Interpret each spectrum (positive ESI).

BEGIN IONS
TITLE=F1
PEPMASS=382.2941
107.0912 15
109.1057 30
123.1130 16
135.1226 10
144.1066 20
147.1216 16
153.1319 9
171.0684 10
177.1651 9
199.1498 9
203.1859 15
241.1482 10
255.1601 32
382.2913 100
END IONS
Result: Ion formula probably C22H40NO4+. Retention time: 5.0 min.

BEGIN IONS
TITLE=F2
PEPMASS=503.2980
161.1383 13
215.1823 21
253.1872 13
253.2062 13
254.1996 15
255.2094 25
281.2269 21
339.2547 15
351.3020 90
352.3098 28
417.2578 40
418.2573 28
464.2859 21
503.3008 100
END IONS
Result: Ion formula probably C26H47O7S+. This scan alone may not settle the call. Much of the strong signal is not assigned to this ion. Retention time: 5.0 min.

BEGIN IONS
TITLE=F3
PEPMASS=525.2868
119.0948 5
148.0072 9
171.1204 4
201.1612 4
323.2363 5
425.2981 5
427.1763 4
427.2025 4
427.3185 100 C26H44NaO3+ loss of H2O4S
428.2660 8
428.3234 29
445.2298 4
445.3209 16
446.3283 10
END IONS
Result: Likely formula C26H46O7S ([M+Na]+, ion C26H46NaO7S+). Class: Steroids and steroid derivatives. (p = 0.89). Retention time: 5.1 min.

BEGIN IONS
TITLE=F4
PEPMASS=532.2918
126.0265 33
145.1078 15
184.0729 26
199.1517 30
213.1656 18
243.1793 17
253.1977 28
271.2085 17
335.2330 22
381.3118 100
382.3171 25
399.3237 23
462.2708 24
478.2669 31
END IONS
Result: No confident formula. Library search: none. Retention time: 5.1 min.

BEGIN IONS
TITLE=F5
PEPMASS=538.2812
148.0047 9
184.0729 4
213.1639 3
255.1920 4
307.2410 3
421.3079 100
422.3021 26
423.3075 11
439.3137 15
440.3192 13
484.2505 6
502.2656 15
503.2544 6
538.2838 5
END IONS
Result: Ion formula probably C26H45NNaO7S+. This scan alone may not settle the call. Much of the strong signal is not assigned to this ion. Retention time: 5.1 min.

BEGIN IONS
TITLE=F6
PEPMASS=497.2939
145.1053 26 C8H17S+
147.1189 32 C8H19S+
159.1193 20 C9H19S+
161.1399 17
173.1348 22 C10H21S+
199.1494 18
200.1533 18
201.1655 17 C12H25S+
229.1576 18 C16H21O+
243.1749 35 C17H23O+
253.1976 19 C16H29S+
363.3045 25 C24H43S+
381.3120 100
382.3201 35
END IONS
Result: Composition C27H45O6S+; not identified further. This scan alone may not settle the call. (p = 0.94). Retention time: 5.1 min.

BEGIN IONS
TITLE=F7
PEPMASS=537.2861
148.0082 34
159.1164 8 C12H15+
173.1323 9 C13H17+
184.0791 17
199.1429 8
201.1686 12 C12H25S+
421.3068 100 C24H46NaO2S+
422.3100 37
439.2781 15
439.3161 38 C27H44NaO3+ loss of H2O4S
484.2526 11
502.2600 21
503.2718 9
518.3049 9
END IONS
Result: Ion formula probably C27H46NaO7S+. This scan alone may not settle the call. (p = 0.67). Retention time: 5.2 min.

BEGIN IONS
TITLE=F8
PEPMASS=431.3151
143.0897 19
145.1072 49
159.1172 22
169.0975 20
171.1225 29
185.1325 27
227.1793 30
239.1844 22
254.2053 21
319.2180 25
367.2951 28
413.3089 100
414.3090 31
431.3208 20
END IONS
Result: Composition C27H43O4+; not identified further. Retention time: 5.2 min.

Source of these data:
Source given for the study: animalia
Acquired on: maXis
Preparation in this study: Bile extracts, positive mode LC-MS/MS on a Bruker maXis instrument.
Method: positive mode LC-MS/MS, maXis
Material: bile
Study: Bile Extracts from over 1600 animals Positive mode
Tags: Bile Acids, Animals, Bile Salts
Accession: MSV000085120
